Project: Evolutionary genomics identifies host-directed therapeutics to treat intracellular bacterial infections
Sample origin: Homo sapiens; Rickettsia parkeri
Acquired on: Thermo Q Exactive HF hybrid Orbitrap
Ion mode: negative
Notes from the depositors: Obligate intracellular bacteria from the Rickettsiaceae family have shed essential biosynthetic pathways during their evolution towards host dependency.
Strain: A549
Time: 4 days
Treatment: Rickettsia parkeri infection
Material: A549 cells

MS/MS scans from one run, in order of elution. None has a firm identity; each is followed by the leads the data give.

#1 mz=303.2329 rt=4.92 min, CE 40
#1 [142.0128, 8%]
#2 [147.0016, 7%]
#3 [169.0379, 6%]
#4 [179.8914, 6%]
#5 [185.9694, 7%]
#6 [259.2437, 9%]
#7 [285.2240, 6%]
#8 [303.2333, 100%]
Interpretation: The ion is C20H31O2-. A better scan would help confirm this.

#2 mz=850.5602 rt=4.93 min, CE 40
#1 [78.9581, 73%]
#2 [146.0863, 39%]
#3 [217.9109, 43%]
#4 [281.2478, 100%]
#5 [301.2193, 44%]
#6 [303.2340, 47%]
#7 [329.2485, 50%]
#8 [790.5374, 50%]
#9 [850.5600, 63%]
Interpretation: Likely the lipid PC 38:6 (C46H80NO8P, [M+HCOO]-).
Peaks: 78.9581: O3P- | 281.2478: C18H33O2- | 329.2485: C22H33O2- | 790.5374: C45H77NO8P- | 850.5600: C47H81NO10P- (precursor)

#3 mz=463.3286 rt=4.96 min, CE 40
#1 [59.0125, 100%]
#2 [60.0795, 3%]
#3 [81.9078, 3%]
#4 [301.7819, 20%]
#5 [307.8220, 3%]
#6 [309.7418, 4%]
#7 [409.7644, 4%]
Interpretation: Best ion formula, uncertain: C24H47O8-. A better scan would help confirm this.

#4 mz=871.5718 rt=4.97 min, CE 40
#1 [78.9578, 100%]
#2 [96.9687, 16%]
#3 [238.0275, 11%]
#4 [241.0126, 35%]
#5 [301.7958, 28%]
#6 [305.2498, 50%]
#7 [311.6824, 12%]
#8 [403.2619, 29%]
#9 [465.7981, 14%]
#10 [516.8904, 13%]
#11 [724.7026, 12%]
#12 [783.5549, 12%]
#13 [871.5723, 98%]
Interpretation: The ion is C47H84O12P-.

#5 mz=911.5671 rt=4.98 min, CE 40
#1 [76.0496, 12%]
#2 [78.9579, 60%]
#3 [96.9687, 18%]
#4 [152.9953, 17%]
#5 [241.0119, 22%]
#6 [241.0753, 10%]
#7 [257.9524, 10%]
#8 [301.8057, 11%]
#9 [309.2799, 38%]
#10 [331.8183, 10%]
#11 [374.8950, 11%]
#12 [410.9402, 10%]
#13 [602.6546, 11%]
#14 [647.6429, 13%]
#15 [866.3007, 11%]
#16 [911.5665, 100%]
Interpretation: The ion is C49H84O13P-.

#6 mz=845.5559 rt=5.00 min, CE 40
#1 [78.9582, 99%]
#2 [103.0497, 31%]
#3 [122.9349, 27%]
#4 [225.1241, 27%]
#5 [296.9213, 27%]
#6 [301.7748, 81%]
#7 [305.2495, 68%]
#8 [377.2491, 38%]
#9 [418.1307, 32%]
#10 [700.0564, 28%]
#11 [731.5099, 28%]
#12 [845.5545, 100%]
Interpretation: Best ion formula, uncertain: C45H82O12P-.

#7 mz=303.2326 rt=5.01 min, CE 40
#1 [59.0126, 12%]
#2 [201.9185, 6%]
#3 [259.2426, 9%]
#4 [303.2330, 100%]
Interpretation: The ion is C20H31O2-. A better scan would help confirm this.

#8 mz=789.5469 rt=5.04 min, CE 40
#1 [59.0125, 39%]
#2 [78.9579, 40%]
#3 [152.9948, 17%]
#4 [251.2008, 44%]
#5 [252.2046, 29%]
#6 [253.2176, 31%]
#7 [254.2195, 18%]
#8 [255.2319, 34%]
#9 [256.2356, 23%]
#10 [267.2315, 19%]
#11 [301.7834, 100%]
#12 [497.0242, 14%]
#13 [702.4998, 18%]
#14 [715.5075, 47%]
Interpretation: Best ion formula, uncertain: C42H79NO10P-. The selected precursor is its M+1 isotope peak.

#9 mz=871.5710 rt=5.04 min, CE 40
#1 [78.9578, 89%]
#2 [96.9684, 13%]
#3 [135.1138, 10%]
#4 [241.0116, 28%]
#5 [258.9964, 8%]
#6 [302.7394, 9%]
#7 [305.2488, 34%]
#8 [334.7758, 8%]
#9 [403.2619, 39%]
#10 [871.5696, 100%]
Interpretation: The ion is C47H84O12P-.

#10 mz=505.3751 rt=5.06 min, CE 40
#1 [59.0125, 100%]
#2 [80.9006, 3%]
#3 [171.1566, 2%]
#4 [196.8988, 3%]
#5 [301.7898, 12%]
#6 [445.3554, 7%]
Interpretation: Best ion formula, uncertain: C27H53O8-. A better scan would help confirm this.

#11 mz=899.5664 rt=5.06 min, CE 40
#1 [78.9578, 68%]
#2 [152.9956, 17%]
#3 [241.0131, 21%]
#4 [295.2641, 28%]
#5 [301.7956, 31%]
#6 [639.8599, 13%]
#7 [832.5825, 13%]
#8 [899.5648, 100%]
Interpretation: Best ion formula, uncertain: C48H84O13P-.

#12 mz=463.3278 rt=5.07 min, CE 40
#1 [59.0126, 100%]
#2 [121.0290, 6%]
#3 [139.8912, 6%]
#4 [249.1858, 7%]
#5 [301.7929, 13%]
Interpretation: Best ion formula, uncertain: C24H47O8-. A better scan would help confirm this.

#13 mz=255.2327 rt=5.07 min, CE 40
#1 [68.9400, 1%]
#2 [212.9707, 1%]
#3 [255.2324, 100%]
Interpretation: Best ion formula, uncertain: C16H31O2-. A better scan would help confirm this.

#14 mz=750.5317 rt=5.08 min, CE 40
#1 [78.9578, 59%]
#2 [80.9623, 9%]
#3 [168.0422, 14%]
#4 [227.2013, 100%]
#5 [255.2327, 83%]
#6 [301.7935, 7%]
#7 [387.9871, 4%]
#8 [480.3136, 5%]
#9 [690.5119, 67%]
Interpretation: C39H77NO10P-; most likely C38H76NO8P as [M+HCOO]-. No structure assigned. Likely class: Glycerophospholipids. A better scan would help confirm this.
Peaks: 168.0422: C4H11NO4P- | 227.2013: C14H27O2- | 255.2327: C16H31O2-

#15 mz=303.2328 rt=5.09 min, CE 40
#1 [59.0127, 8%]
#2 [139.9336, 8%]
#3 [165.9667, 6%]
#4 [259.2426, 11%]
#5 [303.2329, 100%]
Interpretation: The ion is C20H31O2-. A better scan would help confirm this.

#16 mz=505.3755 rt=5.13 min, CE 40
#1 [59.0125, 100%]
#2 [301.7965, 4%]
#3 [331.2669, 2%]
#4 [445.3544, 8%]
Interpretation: Best ion formula, uncertain: C27H53O8-. A better scan would help confirm this.
